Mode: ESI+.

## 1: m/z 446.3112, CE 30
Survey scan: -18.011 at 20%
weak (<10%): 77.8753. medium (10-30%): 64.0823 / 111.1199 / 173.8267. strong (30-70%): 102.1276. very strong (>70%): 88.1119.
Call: Small ions: 102.1276 C6H16N+, 88.1119 C5H14N+. Tentative formulas, best first: C23H44NO7+ (score 0.38, explains 56%). Eluted at 20.6 min.

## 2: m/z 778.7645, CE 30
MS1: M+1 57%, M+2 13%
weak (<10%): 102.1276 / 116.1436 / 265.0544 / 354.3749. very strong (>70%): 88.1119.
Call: Tentative composition C50H100NO4+. A better scan would help confirm this. (p = 0.70). Eluted at 20.7 min.

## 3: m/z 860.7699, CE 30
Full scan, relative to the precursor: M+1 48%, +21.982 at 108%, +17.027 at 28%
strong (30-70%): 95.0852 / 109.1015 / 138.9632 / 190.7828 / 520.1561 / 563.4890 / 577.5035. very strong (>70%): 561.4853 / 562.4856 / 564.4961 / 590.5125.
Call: Tentative composition C54H102NO6+. (p = 0.77). Eluted at 20.6 min.

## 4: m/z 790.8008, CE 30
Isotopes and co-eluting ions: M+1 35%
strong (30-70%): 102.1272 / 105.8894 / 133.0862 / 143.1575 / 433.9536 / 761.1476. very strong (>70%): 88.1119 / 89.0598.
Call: Tentatively the lipid Cer 52:0;O3 (C52H105NO4, [M+H-H2O]+). (p = 0.52). Eluted at 20.7 min.

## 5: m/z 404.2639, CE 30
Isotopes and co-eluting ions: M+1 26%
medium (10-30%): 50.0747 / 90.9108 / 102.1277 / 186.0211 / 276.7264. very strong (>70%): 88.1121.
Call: Tentative composition C20H38NO7+. A better scan would help confirm this. (p = 0.77). Eluted at 20.7 min.

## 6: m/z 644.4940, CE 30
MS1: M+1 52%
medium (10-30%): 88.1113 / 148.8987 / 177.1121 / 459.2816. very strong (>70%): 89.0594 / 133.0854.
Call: Likely formula C32H66O11 ([M+NH4]+, ion C32H70NO11+). Likely class: Organooxygen compounds. (p = 0.88). Eluted at 20.7 min.
Candidates for C32H66O11 [M+NH4]+, with the chance of each: CCCCCCCCCCCCOCCOCCOCCOCCOCCOCCOCCOCCOCCOCCO 0.37; CC(C)CC(C)CC(CC(C)C)OCCOCCOCCOCCOCCOCCOCCOCCOCCOCCO 0.06; CCCCCCCCCCC(C)OCCOCCOCCOCCOCCOCCOCCOCCOCCOCCO (in silico) 0.04; none of these 0.53

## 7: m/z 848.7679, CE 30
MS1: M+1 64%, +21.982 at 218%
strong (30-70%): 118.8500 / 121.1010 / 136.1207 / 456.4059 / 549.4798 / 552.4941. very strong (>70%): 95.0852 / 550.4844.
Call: Tentative composition C53H102NO6+. A better scan would help confirm this. Eluted at 20.7 min.

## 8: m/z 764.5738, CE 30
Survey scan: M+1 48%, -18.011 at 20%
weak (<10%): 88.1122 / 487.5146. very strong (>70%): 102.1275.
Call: Small ions: 102.1275 C6H16N+, 88.1122 C5H14N+. Eluted at 20.7 min.

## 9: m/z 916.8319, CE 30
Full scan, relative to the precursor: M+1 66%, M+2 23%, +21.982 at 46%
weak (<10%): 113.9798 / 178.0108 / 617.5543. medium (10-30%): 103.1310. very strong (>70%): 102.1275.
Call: Ion formula C58H110NO6+; adduct and structure open. Likely class: Glycerolipids. A better scan would help confirm this. (p = 0.93). Eluted at 20.6 min.

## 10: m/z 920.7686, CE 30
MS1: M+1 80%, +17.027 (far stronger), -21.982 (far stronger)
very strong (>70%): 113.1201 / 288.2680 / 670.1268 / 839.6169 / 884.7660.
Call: Tentative composition C59H102NO6+. Eluted at 20.7 min.

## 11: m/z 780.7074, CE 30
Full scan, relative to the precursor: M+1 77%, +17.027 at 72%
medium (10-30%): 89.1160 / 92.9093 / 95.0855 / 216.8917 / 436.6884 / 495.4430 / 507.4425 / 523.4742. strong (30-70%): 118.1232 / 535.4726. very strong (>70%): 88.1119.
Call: Ion formula C48H94NO6+; adduct and structure open. Likely class: Glycerolipids. A better scan would help confirm this. (p = 0.93). Eluted at 20.7 min.

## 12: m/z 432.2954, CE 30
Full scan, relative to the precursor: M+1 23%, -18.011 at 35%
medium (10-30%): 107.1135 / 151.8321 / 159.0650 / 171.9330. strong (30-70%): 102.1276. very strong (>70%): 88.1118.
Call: Tentative composition C22H42NO7+. (p = 0.72). Eluted at 20.6 min.
Candidates for C22H38O7 [M+NH4]+, with the chance of each: Ascorbyl palmitate, CCCCCCCCCCCCCCCC(=O)OCC(O)C1OC(=O)C(O)=C1O 0.14; none of these 0.86

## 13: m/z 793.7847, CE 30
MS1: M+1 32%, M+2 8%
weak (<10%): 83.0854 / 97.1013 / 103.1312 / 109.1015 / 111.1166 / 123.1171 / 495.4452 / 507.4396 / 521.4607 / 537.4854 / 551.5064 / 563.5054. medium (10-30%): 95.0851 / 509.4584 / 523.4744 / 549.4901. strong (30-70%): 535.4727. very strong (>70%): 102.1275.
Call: Tentative composition C51H102NO4+. The selected precursor is its M+1 isotope peak. (p = 0.65). Eluted at 20.6 min.

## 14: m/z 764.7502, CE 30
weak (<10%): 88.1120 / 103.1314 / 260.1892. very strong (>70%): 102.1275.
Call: Tentative composition C49H98NO4+. A better scan would help confirm this. (p = 0.68) The spectrum may be mixed. Eluted at 20.7 min.

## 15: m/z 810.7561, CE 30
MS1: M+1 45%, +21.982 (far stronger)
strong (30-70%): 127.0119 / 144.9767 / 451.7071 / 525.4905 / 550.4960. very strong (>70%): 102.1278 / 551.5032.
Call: Tentative composition C50H100NO6+. A better scan would help confirm this. (p = 0.83). Eluted at 20.7 min.

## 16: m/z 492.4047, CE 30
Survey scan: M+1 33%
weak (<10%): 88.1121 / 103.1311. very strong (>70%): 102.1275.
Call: Tentative composition C30H54NO4+. (p = 0.65). Eluted at 20.6 min.

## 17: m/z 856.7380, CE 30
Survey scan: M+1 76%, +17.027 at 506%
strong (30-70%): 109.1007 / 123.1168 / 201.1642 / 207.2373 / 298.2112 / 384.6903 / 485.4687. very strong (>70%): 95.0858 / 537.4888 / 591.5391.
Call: Tentative composition C54H98NO6+. (p = 0.75). Eluted at 20.6 min.

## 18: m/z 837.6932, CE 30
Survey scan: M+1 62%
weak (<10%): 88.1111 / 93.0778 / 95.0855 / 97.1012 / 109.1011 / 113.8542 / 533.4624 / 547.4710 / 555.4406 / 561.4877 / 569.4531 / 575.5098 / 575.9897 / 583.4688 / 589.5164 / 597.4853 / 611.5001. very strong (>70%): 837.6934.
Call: Ion formula C52H94NaO6+; adduct and structure open. Likely class: Glycerolipids. (p = 0.96). Eluted at 20.6 min.

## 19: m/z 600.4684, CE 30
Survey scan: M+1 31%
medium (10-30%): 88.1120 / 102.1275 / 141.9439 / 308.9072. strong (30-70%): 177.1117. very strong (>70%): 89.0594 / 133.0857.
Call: Likely Polidocanol, CCCCCCCCCCCCOCCOCCOCCOCCOCCOCCOCCOCCOCCO or a close isomer (C30H62O10, [M+NH4]+). Likely class: Organooxygen compounds. (p = 0.85). Eluted at 20.7 min.
Candidates for C30H62O10 [M+NH4]+, with the chance of each: Polidocanol, CCCCCCCCCCCCOCCOCCOCCOCCOCCOCCOCCOCCOCCO 0.85; none of these 0.15

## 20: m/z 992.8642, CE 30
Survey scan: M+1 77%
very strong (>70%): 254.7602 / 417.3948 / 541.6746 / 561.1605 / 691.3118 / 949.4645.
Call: Tentative composition C64H114NO6+. Some main peaks are unassigned, so the spectrum may be mixed. Eluted at 20.7 min.

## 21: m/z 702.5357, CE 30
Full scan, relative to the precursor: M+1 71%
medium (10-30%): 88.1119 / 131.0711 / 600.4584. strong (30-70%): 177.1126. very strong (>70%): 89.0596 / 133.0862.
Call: Tentative composition C35H76NO12+. (p = 0.58). Eluted at 20.7 min.
Candidates for C35H72O12 [M+NH4]+, with the chance of each: CCCCCCCCCCCCCOCCOCCOCCOCCOCCOCCOCCOCCOCCOCCOCCO 0.41; none of these 0.59

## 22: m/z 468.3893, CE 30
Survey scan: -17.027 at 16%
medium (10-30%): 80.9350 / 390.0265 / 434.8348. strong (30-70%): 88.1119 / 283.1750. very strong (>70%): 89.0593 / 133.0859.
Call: Tentative composition C24H54NO7+. Likely class: Organooxygen compounds. (p = 0.77). Eluted at 20.7 min.

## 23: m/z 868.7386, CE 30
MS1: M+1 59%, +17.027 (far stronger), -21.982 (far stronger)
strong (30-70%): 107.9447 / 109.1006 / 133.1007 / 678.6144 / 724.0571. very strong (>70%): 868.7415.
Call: Tentative composition C55H98NO6+. Likely class: Glycerolipids. (p = 0.72). Eluted at 20.6 min.

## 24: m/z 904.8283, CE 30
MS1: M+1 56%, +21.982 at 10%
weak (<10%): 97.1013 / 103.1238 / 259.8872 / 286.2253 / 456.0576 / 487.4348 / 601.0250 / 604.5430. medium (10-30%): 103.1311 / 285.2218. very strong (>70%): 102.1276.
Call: Small ions: 102.1276 C6H16N+, 97.1013 C7H13+. Eluted at 20.7 min.

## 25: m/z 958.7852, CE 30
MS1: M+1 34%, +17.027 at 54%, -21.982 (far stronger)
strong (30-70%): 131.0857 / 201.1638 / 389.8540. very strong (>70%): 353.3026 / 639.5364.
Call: Tentative composition C62H104NO6+. Likely class: Glycerolipids. (p = 0.72). Eluted at 20.6 min.

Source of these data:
Organism or sample type: Caenorhabditis elegans
MS platform: Thermo Orbitrap ID-X Tribrid
This injection: time: day 1 adult; method: positive mode lipidomics, C18; medium: NGM plates with OP50, 51 mM NaCl; material: whole worms (day 1 adults); genotype: osm-8(dr170) mutant; sample source: C.Elegans tissue
Study: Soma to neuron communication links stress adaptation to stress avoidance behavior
